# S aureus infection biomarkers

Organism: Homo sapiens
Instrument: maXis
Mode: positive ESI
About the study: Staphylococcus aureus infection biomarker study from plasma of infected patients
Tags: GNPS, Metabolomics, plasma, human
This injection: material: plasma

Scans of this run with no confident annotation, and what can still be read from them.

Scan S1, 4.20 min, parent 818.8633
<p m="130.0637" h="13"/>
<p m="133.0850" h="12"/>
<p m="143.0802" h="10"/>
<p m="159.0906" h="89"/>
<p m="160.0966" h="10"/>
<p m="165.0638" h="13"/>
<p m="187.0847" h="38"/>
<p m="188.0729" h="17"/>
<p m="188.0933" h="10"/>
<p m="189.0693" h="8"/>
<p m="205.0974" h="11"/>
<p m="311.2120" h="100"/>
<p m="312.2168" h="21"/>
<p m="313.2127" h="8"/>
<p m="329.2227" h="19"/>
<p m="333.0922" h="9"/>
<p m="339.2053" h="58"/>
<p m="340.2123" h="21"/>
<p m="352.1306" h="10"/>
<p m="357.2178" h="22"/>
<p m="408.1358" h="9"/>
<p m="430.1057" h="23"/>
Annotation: By mass alone: 159.0906 C10H11N2+, 143.0802 C6H11N2O2+. Formula: undetermined. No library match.

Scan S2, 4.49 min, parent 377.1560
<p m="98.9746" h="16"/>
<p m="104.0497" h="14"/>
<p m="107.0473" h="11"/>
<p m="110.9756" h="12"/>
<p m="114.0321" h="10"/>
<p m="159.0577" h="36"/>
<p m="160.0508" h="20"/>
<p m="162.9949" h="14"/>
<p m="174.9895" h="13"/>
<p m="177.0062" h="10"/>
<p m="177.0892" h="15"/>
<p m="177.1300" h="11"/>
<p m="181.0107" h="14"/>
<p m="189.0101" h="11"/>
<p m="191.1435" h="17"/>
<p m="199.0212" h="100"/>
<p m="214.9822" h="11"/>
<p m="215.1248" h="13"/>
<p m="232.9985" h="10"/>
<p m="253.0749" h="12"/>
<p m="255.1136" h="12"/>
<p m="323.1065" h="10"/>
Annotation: Tentative composition C18H26NaO7+. A better scan would help confirm this.

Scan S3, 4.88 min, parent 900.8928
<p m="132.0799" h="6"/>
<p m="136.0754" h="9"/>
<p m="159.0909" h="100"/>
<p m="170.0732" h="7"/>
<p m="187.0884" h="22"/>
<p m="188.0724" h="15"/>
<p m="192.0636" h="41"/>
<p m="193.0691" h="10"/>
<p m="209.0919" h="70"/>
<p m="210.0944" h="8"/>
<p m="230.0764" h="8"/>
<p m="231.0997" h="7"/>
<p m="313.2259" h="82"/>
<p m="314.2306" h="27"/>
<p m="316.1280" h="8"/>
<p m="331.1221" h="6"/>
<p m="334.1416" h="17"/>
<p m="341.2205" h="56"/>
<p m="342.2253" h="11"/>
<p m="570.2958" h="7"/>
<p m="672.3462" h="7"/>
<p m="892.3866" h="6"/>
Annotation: By mass alone: 159.0909 C10H11N2+, 136.0754 C8H10NO+, 132.0799 C9H10N+. Formula: undetermined. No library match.

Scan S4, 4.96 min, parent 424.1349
<p m="136.0692" h="1"/>
<p m="143.0263" h="7"/> <C5H7N2OS+>
<p m="144.0332" h="1"/>
<p m="189.0324" h="10"/>
<p m="193.0502" h="4"/>
<p m="213.1604" h="1"/>
<p m="236.0486" h="1"/>
<p m="236.1092" h="100"/> <C13H18NOS+>
<p m="237.0717" h="1"/>
<p m="237.1150" h="15"/>
<p m="238.1093" h="4"/> <C9H20NO4S+>
<p m="248.1137" h="4"/>
<p m="263.1202" h="2"/>
<p m="275.1212" h="3"/>
<p m="278.0560" h="2"/>
<p m="280.0791" h="3"/>
<p m="295.0870" h="1"/>
<p m="303.1128" h="3"/>
<p m="315.1204" h="1"/>
Annotation: Tentatively COC(=O)c1c(NC(=O)CC2SC(N)=NC2=O)sc2c1CCC(C(C)(C)C)C2 (C19H25N3O4S2, [M+H]+). Estimated probability 0.58.
Possible structures for C19H25N3O4S2 [M+H]+ (probability): COC(=O)c1c(NC(=O)CC2SC(N)=NC2=O)sc2c1CCC(C(C)(C)C)C2, p=0.58; not listed, p=0.42

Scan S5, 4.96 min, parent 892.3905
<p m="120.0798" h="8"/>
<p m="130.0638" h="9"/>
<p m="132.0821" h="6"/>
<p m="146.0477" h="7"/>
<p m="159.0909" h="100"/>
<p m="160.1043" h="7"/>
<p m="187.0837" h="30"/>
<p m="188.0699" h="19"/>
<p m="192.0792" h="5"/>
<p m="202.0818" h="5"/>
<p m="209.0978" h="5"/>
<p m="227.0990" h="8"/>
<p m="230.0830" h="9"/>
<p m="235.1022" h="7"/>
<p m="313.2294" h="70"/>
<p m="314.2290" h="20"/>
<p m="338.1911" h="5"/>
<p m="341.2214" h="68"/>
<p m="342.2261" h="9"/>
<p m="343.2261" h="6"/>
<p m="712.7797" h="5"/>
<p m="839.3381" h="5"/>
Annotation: By mass alone: 159.0909 C10H11N2+, 130.0638 C9H8N+, 120.0798 C8H10N+. Formula: undetermined. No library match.

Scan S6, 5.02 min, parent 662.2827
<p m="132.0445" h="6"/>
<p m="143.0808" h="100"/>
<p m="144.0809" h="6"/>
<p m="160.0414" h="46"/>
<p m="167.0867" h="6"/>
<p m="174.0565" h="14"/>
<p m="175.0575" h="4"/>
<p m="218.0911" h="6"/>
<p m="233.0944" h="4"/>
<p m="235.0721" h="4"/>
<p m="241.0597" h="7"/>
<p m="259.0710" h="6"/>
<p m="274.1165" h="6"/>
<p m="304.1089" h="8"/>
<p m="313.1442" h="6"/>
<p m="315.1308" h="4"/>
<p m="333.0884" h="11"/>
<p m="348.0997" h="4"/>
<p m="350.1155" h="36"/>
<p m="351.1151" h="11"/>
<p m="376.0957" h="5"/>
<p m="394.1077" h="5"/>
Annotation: By mass alone: 144.0809 C10H10N+, 143.0808 C6H11N2O2+. Formula: undetermined. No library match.

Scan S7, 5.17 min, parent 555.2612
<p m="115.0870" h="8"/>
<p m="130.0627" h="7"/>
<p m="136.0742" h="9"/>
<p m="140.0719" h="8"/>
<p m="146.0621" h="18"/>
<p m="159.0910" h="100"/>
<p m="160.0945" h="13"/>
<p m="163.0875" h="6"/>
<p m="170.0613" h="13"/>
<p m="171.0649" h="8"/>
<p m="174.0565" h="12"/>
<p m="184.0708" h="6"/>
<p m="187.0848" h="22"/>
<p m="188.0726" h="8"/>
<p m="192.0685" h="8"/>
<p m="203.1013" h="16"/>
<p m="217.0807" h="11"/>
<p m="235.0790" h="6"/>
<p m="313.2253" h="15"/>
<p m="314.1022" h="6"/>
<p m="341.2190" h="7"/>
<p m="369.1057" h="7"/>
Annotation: By mass alone: 159.0910 C10H11N2+, 115.0870 C5H11N2O+. Formula: undetermined. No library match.

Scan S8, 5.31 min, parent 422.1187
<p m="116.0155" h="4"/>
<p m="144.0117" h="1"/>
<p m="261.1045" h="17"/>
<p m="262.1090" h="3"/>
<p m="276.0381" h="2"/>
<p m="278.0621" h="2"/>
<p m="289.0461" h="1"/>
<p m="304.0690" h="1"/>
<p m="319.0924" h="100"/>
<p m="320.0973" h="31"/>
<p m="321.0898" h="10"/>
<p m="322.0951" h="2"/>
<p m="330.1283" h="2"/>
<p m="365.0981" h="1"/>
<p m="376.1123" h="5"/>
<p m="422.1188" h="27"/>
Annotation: Formula candidates: C19H24N3O4S2+, score 0.74. The first would be C19H23N3O4S2 as [M+H]+. Under C19H24N3O4S2+: assigned ions: 376.1123 C18H22N3O2S2+, 321.0898 C15H17N2O4S+, 319.0924 C16H19N2OS2+, 261.1045 C14H17N2OS+. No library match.

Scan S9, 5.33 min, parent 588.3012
<p m="124.0354" h="6"/>
<p m="130.0650" h="21"/> <C9H8N+>
<p m="131.0697" h="7"/>
<p m="159.0909" h="100"/> <C10H11N2+>
<p m="160.0948" h="14"/>
<p m="168.0333" h="7"/>
<p m="170.0591" h="14"/> <C11H8NO+>
<p m="187.0858" h="33"/> <C11H11N2O+>
<p m="188.0715" h="18"/>
<p m="189.0470" h="17"/>
<p m="195.0406" h="6"/>
<p m="213.0498" h="8"/> <C8H9N2O5+>
<p m="214.0048" h="6"/>
<p m="214.0339" h="36"/>
<p m="215.0366" h="6"/>
<p m="231.0652" h="17"/>
<p m="248.0847" h="18"/>
<p m="281.1307" h="6"/> <C22H17+>
<p m="313.2261" h="42"/> <C20H29N2O+>
<p m="314.2305" h="9"/>
<p m="341.2238" h="8"/> <C26H29+>
<p m="446.1657" h="5"/> <C20H24N5O7+>
Annotation: Tentative composition C29H42N5O8+. Estimated probability 0.52.
Possible structures for C29H41N5O8 [M+H]+ (probability): CCC(C)C(NC(=O)C(CC(=O)O)NC(C)=O)C(=O)NC(C(=O)NC(Cc1c[nH]c2ccccc12)C(=O)O)C(C)CC, p=0.07; CCCCCCCCCC(=O)NC(Cc1c[nH]c2ccccc12)C(=O)NC(CC(N)=O)C(=O)NC(CC(=O)O)C(=O)O, p=0.06; CCCCCCCCCC(=O)NC(Cc1c[nH]c2ccccc12)C(=O)NC(CC(=O)O)C(=O)NC(CC(=O)O)C(N)=O, p=0.04; not listed, p=0.83

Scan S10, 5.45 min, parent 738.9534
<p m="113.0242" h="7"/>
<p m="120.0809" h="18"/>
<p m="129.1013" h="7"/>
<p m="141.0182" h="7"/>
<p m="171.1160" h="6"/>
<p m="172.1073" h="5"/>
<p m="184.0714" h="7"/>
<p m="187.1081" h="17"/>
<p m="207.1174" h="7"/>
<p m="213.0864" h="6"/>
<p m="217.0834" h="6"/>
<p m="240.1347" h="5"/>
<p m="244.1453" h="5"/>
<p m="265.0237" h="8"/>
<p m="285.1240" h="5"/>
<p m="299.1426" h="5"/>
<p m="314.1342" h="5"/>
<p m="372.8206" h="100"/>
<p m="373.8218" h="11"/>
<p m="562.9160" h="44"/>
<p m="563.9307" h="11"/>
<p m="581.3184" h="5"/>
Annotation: By mass alone: 171.1160 C13H15+, 141.0182 C6H5O4+, 120.0809 C8H10N+. Formula: undetermined. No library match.

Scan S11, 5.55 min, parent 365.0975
<p m="218.0550" h="2"/>
<p m="234.0951" h="2"/>
<p m="236.1112" h="2"/>
<p m="261.0557" h="2"/>
<p m="261.1049" h="86"/> <C14H17N2OS+>
<p m="262.1077" h="10"/>
<p m="263.0415" h="2"/>
<p m="263.1089" h="3"/>
<p m="276.0400" h="5"/>
<p m="277.0464" h="3"/>
<p m="278.0656" h="100"/> <C14H16NOS2+>
<p m="279.0690" h="17"/>
<p m="280.0604" h="6"/>
<p m="287.0704" h="2"/>
<p m="287.1181" h="10"/>
<p m="289.0460" h="5"/> <C14H13N2OS2+>
<p m="319.0207" h="2"/>
<p m="319.0919" h="91"/> <C16H19N2OS2+>
<p m="320.0958" h="30"/>
<p m="321.0985" h="11"/>
<p m="322.1013" h="2"/>
<p m="365.0970" h="47"/> <precursor>
Annotation: Tentative composition C17H21N2O3S2+. Estimated probability 0.70.

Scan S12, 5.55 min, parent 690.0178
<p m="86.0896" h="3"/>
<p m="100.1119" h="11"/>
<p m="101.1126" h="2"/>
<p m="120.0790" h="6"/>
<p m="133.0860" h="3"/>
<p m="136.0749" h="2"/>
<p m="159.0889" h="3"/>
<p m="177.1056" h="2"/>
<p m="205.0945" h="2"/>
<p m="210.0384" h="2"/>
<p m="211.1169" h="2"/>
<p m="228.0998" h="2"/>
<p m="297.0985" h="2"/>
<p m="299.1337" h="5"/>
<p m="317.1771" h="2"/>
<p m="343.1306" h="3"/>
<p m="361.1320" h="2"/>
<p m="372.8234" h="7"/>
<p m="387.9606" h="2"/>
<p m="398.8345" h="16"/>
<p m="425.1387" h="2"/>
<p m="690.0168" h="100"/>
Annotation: By mass alone: 133.0860 C6H13O3+, 100.1119 C6H14N+. Formula: undetermined. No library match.

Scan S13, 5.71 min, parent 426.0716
<p m="251.0932" h="4"/>
<p m="267.0738" h="5"/>
<p m="286.0746" h="3"/>
<p m="287.0799" h="4"/>
<p m="295.0664" h="11"/>
<p m="302.0997" h="3"/>
<p m="303.1105" h="3"/>
<p m="315.0739" h="12"/>
<p m="316.0769" h="6"/>
<p m="325.0814" h="2"/>
<p m="327.0921" h="9"/>
<p m="328.0940" h="3"/>
<p m="344.0787" h="3"/>
<p m="345.0834" h="9"/>
<p m="346.0909" h="7"/>
<p m="347.0974" h="28"/> <C18H14F3N2O2+>
<p m="348.0942" h="3"/> <C17H13F3N3O2+>
<p m="376.0692" h="5"/>
<p m="378.0800" h="5"/>
<p m="406.0653" h="73"/> <C18H14F2N3O4S+>
<p m="407.0698" h="16"/>
<p m="426.0716" h="100"/> <precursor>
Annotation: Tentatively COC(=O)c1ccc(-c2cc(C(F)(F)F)nn2-c2ccc(S(N)(=O)=O)cc2)cc1 (C18H14F3N3O4S, [M+H]+). Likely class: Azoles. Estimated probability 0.54.
Possible structures for C18H14F3N3O4S [M+H]+ (probability): COC(=O)c1ccc(-c2cc(C(F)(F)F)nn2-c2ccc(S(N)(=O)=O)cc2)cc1, p=0.54; not listed, p=0.46

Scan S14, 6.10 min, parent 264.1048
<p m="135.0405" h="6"/>
<p m="136.0467" h="4"/>
<p m="167.0702" h="6"/>
<p m="178.0356" h="6"/>
<p m="179.0389" h="10"/> <C9H9NOS+•>
<p m="192.0484" h="11"/>
<p m="193.0549" h="57"/> <C10H11NOS+•>
<p m="194.0614" h="22"/> <C10H12NOS+>
<p m="206.0625" h="29"/> <C11H12NOS+>
<p m="216.9729" h="7"/>
<p m="220.0432" h="7"/> <C11H10NO2S+>
<p m="220.0781" h="10"/> <C12H14NOS+>
<p m="221.0503" h="29"/> <C11H11NO2S+•>
<p m="221.0842" h="6"/>
<p m="222.0591" h="5"/>
<p m="223.1309" h="16"/>
<p m="234.0582" h="19"/> <C12H12NO2S+>
<p m="236.1087" h="28"/> <C13H18NOS+>
<p m="237.1090" h="6"/>
<p m="249.0859" h="5"/>
<p m="253.0779" h="5"/>
<p m="264.1038" h="100"/> <precursor>
Annotation: Tentative composition C14H18NO2S+. Estimated probability 0.56.
Possible structures for C14H17NO2S [M+H]+ (probability): 2-(4-ethoxy-3-methylphenyl)-5-methoxy-4-methyl-1,3-thiazole, CCOc1ccc(-c2nc(C)c(OC)s2)cc1C, p=0.04; 1-(3-ethyl-5-methoxy-1,3-benzothiazol-2-ylidene)butan-2-one, CCC(=O)C=C1Sc2ccc(OC)cc2N1CC, p=0.04; 2-(4-methoxy-2-methyl-5-propan-2-ylphenyl)-1,3-thiazol-4-ol, COc1cc(C)c(-c2nc(O)cs2)cc1C(C)C, p=0.04; not listed, p=0.88

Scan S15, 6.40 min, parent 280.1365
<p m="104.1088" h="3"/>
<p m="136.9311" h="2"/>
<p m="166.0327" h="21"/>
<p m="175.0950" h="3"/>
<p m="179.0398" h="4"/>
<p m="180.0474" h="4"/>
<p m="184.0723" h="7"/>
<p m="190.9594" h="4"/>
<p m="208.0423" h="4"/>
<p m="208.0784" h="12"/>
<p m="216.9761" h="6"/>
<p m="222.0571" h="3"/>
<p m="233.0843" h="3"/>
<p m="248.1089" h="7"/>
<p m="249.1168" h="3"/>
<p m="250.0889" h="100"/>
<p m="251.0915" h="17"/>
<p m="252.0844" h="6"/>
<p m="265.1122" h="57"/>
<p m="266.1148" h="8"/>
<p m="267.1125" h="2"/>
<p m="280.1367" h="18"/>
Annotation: Formula candidates: C15H22NO2S+, score 0.14. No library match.

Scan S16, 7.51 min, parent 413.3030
<p m="95.0841" h="26"/> <C7H11+>
<p m="109.1001" h="22"/> <C8H13+>
<p m="133.0990" h="38"/>
<p m="135.1158" h="57"/> <C10H15+>
<p m="147.1177" h="20"/>
<p m="149.0938" h="30"/>
<p m="149.1322" h="20"/> <C11H17+>
<p m="157.0977" h="26"/>
<p m="159.1173" h="30"/>
<p m="161.0954" h="49"/> <C11H13O+>
<p m="161.1302" h="22"/>
<p m="173.0946" h="39"/> <C12H13O+>
<p m="175.1102" h="60"/> <C12H15O+>
<p m="184.0722" h="21"/>
<p m="201.1661" h="20"/>
<p m="211.1441" h="19"/>
<p m="277.2159" h="100"/> <C18H29O2+>
<p m="278.2158" h="23"/>
<p m="337.2012" h="24"/>
<p m="367.3049" h="43"/>
<p m="395.2968" h="34"/>
<p m="413.3043" h="83"/> <precursor>
Annotation: Ion formula C27H41O3+; adduct and structure open. A better scan would help confirm this. Estimated probability 0.91.
Possible structures (probability): CC(CCCC(C)C1CCC2C3C=CC4=CC(=O)CCC4(C)C3CCC12C)C(=O)O as [M+H]+ (in silico), p=0.11; 3beta-hydroxycholest-5-en-7-one-26-oate, CC(CCCC(C)C1CCC2C3C(=O)C=C4CC(O)CCC4(C)C3CCC12C)C(=O)O as [M+H-H2O]+, p=0.09; not listed, p=0.80

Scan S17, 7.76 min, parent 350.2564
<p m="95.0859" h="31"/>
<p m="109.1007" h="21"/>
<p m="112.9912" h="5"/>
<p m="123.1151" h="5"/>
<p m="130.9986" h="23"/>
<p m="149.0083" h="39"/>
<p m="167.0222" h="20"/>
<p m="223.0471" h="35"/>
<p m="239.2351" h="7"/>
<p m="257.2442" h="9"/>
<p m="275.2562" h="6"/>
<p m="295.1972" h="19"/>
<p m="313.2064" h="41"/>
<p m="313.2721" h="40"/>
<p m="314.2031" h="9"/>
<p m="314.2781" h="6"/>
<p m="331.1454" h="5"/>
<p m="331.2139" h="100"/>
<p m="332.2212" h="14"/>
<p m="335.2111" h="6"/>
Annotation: By mass alone: 109.1007 C8H13+, 95.0859 C7H11+. Formula: undetermined. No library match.

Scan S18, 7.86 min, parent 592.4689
<p m="86.0940" h="6"/>
<p m="97.0289" h="2"/>
<p m="104.1071" h="99"/> <C5H14NO+>
<p m="125.0026" h="8"/>
<p m="151.0764" h="2"/>
<p m="167.0656" h="2"/>
<p m="175.0865" h="3"/>
<p m="184.0716" h="100"/> <C5H15NO4P+>
<p m="185.0753" h="7"/>
<p m="226.0896" h="3"/>
<p m="247.0448" h="3"/>
<p m="288.0076" h="2"/>
<p m="299.1344" h="3"/>
<p m="339.1249" h="2"/>
<p m="589.4268" h="3"/>
<p m="592.4683" h="49"/> <precursor>
Annotation: A weak lead: LPC O-24:1, C32H66NO6P, [M+H]+. Estimated probability 0.59.
